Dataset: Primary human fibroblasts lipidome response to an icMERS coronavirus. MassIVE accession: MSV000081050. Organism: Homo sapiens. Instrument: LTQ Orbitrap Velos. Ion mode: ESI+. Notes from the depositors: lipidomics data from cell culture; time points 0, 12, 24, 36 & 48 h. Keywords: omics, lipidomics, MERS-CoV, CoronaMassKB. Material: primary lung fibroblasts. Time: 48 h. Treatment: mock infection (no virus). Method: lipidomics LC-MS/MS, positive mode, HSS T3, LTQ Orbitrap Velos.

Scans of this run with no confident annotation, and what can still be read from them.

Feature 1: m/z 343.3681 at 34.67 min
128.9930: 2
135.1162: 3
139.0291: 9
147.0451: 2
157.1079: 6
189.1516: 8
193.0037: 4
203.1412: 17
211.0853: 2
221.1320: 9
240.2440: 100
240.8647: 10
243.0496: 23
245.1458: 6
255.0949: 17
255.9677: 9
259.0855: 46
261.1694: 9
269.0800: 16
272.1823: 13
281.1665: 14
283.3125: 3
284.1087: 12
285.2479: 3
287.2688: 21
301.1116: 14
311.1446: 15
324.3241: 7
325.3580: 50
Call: Mass differences fit H2O to 325.3580.

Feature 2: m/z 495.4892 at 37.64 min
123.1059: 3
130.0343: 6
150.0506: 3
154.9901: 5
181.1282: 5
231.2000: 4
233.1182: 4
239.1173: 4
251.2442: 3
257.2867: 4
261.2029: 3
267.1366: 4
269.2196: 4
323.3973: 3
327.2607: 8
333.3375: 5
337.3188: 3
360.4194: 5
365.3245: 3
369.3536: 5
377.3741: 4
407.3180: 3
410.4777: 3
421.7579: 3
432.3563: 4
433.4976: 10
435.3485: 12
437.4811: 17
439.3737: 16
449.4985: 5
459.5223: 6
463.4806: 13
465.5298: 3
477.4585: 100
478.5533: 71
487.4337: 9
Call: Best ion formula, uncertain: C31H63N2O2+. Another ion of the same compound would help confirm this.

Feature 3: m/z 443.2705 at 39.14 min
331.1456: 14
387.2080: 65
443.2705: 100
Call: Best ion formula, uncertain: C27H40O3P+.
Assigned peaks: 443.2705 = precursor; 387.2080 = C23H32O3P+ (C4H8 lost); 331.1456 = C19H24O3P+

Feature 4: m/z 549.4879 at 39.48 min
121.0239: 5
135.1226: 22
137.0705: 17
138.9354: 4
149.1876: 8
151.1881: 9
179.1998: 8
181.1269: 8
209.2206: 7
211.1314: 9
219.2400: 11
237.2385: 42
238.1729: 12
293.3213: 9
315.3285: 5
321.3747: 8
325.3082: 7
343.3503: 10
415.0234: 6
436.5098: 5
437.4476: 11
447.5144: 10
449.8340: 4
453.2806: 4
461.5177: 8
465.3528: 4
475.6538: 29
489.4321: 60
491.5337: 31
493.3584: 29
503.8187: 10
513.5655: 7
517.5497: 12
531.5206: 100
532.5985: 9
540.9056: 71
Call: The ion is C35H65O4+. This scan alone may not settle the call. Much of the strong signal is not assigned to this ion.

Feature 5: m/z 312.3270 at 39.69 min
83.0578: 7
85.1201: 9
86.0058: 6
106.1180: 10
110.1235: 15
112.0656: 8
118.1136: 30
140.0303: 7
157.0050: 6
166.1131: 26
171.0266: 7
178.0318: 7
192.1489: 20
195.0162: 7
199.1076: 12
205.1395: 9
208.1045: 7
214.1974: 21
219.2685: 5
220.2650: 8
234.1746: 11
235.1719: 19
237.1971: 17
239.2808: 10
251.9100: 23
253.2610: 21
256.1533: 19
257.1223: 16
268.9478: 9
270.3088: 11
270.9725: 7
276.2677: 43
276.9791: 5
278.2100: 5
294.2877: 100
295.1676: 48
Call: Best ion formula, uncertain: C20H42NO+. This scan alone may not settle the call. Much of the strong signal is not assigned to this ion.

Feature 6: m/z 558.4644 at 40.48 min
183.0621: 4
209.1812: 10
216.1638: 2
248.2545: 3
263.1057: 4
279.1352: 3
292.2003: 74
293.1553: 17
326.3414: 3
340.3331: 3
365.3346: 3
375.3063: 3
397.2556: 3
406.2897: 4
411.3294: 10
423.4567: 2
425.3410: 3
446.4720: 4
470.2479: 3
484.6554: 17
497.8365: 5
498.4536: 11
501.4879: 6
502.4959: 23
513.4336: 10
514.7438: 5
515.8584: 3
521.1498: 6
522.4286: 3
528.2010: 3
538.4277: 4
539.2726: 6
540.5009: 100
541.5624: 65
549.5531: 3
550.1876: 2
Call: The ion is C34H60N3O3+. This scan alone may not settle the call.

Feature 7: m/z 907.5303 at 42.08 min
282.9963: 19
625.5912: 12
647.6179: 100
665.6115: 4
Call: The ion is C47H81NaO13P+. This scan alone may not settle the call.

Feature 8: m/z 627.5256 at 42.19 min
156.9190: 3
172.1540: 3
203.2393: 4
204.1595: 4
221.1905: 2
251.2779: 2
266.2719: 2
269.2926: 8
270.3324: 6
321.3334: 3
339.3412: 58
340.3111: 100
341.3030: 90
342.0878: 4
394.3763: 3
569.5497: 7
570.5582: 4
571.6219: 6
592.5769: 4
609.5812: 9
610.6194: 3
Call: Best ion formula, uncertain: C41H69O4+. The selected precursor is its M+2 isotope peak.

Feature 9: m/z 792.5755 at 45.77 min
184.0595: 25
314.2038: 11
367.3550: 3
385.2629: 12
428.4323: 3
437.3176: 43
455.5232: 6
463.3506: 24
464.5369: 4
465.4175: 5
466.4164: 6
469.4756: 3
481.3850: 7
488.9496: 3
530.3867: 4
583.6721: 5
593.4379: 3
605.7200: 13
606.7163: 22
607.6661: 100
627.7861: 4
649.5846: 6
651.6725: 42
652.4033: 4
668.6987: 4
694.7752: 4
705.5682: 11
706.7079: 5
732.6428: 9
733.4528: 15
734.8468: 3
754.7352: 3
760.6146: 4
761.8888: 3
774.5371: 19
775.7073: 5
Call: Best ion formula, uncertain: C42H83NO10P+. Much of the strong signal is not assigned to this ion.

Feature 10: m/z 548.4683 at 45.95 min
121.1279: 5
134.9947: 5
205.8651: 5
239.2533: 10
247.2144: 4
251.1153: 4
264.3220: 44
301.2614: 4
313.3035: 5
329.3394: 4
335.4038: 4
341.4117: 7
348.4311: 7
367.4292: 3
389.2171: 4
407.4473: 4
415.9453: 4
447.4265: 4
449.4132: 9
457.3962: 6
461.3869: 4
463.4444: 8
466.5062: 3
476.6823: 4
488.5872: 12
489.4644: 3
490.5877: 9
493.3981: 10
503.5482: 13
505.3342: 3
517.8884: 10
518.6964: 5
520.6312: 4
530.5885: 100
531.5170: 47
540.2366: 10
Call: The ion is C34H62NO4+. This scan alone may not settle the call. Much of the strong signal is not assigned to this ion.

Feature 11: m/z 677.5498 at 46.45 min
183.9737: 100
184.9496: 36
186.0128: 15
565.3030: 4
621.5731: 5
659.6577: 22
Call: Reads as inorganic or metal-containing ion.

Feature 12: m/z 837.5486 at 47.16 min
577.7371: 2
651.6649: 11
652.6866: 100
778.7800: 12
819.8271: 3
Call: Best ion formula, uncertain: C43H82O13P+. Another ion of the same compound would help confirm this. Much of the strong signal is not assigned to this ion.

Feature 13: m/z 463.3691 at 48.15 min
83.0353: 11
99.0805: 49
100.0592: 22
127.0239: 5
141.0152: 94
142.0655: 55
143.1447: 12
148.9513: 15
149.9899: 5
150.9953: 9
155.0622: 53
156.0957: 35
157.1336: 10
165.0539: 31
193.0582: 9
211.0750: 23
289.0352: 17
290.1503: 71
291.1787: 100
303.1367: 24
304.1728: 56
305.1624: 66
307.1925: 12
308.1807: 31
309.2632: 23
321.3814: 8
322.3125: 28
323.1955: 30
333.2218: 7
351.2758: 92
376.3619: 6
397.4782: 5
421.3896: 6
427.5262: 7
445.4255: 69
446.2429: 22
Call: Low-mass fragments fit 157.1336 C8H17N2O+, 142.0655 C10H8N+, 99.0805 C6H11O+.

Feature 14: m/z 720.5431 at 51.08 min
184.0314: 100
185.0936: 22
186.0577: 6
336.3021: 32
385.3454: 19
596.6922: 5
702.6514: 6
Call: Candidate ion formulas, none certain: C39H80NO6P2+ 0.17.

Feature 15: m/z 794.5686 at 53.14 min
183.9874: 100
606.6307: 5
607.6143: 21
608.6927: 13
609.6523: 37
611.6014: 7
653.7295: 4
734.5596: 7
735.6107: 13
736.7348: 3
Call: Best ion formula, uncertain: C45H81NO8P+.
